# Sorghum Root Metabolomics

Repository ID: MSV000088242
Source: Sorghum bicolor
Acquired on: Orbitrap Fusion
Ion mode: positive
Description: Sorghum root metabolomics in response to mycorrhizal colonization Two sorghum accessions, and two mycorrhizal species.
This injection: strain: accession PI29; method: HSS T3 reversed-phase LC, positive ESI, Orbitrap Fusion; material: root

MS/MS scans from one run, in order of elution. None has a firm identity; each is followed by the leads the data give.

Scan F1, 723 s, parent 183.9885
- 108.0025	12% <C6H4S+•>
- 122.0056	12% <C6H4NS+ (CH2OS lost)>
- 130.0398	5%
- 138.9667	5%
- 165.9780	100% <C7H4NS2+ (H2O lost)>
- 183.9895	3% <precursor>
Interpretation: [M+H]+ of C7H5NOS2; best candidate, uncertain: 2-hydroxysulfanyl-1,3-benzothiazole, OSc1nc2ccccc2s1.
Candidates for C7H5NOS2 [M+H]+, with the chance of each: 2-hydroxysulfanyl-1,3-benzothiazole, OSc1nc2ccccc2s1, p=58% | none of these, p=42%

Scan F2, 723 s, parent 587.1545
- 137.0230	36% <C7H5O3+>
- 285.0758	100% <C16H13O5+>
- 311.0916	72%
- 435.1079	7%
- 447.1084	8%
- 569.1434	5% <C32H25O10+ (H2O lost)>
- 587.1602	3%
Interpretation: Tentative composition C32H27O11+.

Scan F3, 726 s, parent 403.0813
- 92.1344	6%
- 118.3627	6%
- 121.0280	100% <C7H5O2+>
- 140.7442	5%
- 173.5079	30%
- 309.0392	13% <C17H9O6+ (C6H6O lost)>
Interpretation: Tentative composition C23H15O7+. May be an in-source fragment.

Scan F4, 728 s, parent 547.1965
- 119.0486	6% <C8H7O+>
- 147.0438	100% <C9H7O2+>
- 167.0699	13% <C9H11O3+>
- 229.0858	10% <C14H13O3+>
- 231.1015	18% <C14H15O3+>
- 263.1056	7% <C18H15O2+>
- 290.0925	5%
- 291.1013	12% <C19H15O3+>
- 293.0841	6%
- 308.1057	6%
- 319.0979	5%
- 323.1291	7%
- 336.0986	7%
- 337.1090	5%
- 350.1175	6%
- 351.1235	7%
- 353.1030	13%
- 368.1266	28%
- 383.1488	49% <C22H23O6+>
- 443.2418	8%
- 461.2496	10%
- 503.2607	37%
Interpretation: Tentative composition C31H31O9+.

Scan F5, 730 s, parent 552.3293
- 84.9908	6% <C3HO3+>
- 104.1065	36% <C5H14NO+>
- 152.0479	5%
- 184.0731	100% <C5H15NO4P+>
- 388.2931	6%
- 458.6996	6%
Interpretation: Tentative composition C26H51NO9P+.

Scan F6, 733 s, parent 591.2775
- 104.0236	3%
- 186.8282	3%
- 227.0537	5% <C10H11O6+>
- 244.2550	3%
- 271.0417	15% <C9H12NaO8+>
- 505.2774	11% <C28H41O8+ (CH3NaO3 lost)>
- 547.2875	48% <C28H44NaO9+ (CO2 lost)>
- 591.2776	100% <precursor>
Interpretation: Ion C29H44NaO11+, likely [M+Na]+ of C29H44O11; structure open.

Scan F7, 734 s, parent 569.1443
- 269.0802	10% <C16H13O4+>
- 285.0753	14% <C16H13O5+>
- 335.0524	5%
- 359.0869	3%
- 415.0815	14%
- 416.0870	7%
- 429.0969	11% <C25H17O7+>
- 430.1052	5%
- 431.1117	24% <C25H19O7+>
- 449.1226	4%
- 519.1077	12%
- 536.1089	16% <C31H20O9+•>
- 551.1335	100% <C32H23O9+ (H2O lost)>
- 569.1417	5% <precursor>
Interpretation: Ion C32H25O10+, likely [M+H]+ of C32H24O10; structure open.

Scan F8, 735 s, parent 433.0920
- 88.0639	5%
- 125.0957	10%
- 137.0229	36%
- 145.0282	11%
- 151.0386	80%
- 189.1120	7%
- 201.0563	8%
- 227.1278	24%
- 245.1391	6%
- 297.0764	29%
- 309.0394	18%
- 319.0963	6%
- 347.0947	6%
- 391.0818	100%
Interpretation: Tentative composition C24H17O8+. A better scan would help confirm this.

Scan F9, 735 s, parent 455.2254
- 95.0849	6% <C7H11+>
- 161.1307	6%
- 177.1633	7% <C13H21+>
- 189.1636	8% <C14H21+>
- 203.0522	15% <C6H12NaO6+>
- 455.2257	100% <precursor>
Interpretation: Tentative composition C21H36NaO9+. A better scan would help confirm this.

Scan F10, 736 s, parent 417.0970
- 121.0280	100% <C7H5O2+>
- 201.0549	6% <C12H9O3+>
- 297.0758	34% <C17H13O5+>
- 323.0558	4%
- 375.0904	4%
Interpretation: Ion C24H17O7+, likely [M+H]+ of C24H16O7; structure open.

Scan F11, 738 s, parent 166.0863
- 88.0210	7%
- 95.0488	4%
- 111.0437	18% <C6H7O2+ (C3H5N lost)>
- 116.9718	7%
- 120.0439	100% <C7H6NO+ (C2H6O lost)>
- 121.0396	13%
- 121.0518	82% <C7H7NO+•>
- 138.0546	34% <C7H8NO2+ (C2H4 lost)>
- 149.0833	8%
Interpretation: [M+H]+ of C9H11NO2; best candidate, uncertain: (NE)-N-[(4-ethoxyphenyl)methylidene]hydroxylamine, CCOc1ccc(C=NO)cc1.
Candidates for C9H11NO2 [M+H]+, with the chance of each: (NE)-N-[(4-ethoxyphenyl)methylidene]hydroxylamine, CCOc1ccc(C=NO)cc1, p=68% | 4-(1-oxidoazetidin-1-ium-1-yl)phenol, [O-][N+]1(c2ccc(O)cc2)CCC1, p=5% | none of these, p=27%

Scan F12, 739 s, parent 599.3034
- 285.0942	21% <C11H18NaO7+>
- 287.0745	12% <C12H15O8+>
- 345.0794	32%
- 347.0949	100% <C12H20NaO10+>
- 371.2638	5%
- 415.0828	6% <C15H20NaO12+>
- 581.1445	19%
- 599.3047	13% <precursor>
Interpretation: Ion C28H48NaO12+, likely [M+Na]+ of C28H48O12; structure open.

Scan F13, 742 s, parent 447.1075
- 106.0898	4%
- 151.0386	100% <C8H7O3+>
- 151.8384	4%
- 201.0542	11% <C12H9O3+>
- 241.1055	5%
- 285.0756	13% <C16H13O5+>
- 323.0553	7%
- 361.1081	8%
- 362.1865	5%
- 405.0974	63%
Interpretation: Ion C25H19O8+, likely [M+H]+ of C25H18O8; structure open.

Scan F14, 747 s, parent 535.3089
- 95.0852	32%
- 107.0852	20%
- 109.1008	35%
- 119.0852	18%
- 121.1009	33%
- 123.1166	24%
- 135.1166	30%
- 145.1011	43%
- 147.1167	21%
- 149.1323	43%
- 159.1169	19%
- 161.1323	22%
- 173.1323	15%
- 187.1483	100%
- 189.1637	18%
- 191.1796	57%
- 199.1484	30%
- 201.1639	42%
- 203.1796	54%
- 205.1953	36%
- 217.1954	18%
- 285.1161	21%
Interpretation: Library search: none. No confident formula. Low-mass fragments fit 173.1323 C13H17+, 161.1323 C12H17+, 149.1323 C11H17+, 147.1167 C11H15+, 145.1011 C11H13+, 135.1166 C10H15+, 123.1166 C9H15+, 121.1009 C9H13+, 119.0852 C9H11+, 109.1008 C8H13+, 107.0852 C8H11+, 95.0852 C7H11+.

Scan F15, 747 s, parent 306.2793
- 81.0696	4% <C6H9+>
- 81.9425	2%
- 95.0853	3% <C7H11+>
- 98.0595	11% <C5H8NO+>
- 101.8934	2%
- 154.1210	2%
- 166.1206	2%
- 196.1694	2% <C12H22NO+>
- 208.1701	3%
- 222.1867	4%
- 236.1972	2%
- 306.2791	100% <precursor>
Interpretation: Ion C20H36NO+, likely [M+H]+ of C20H35NO; structure open. A better scan would help confirm this.
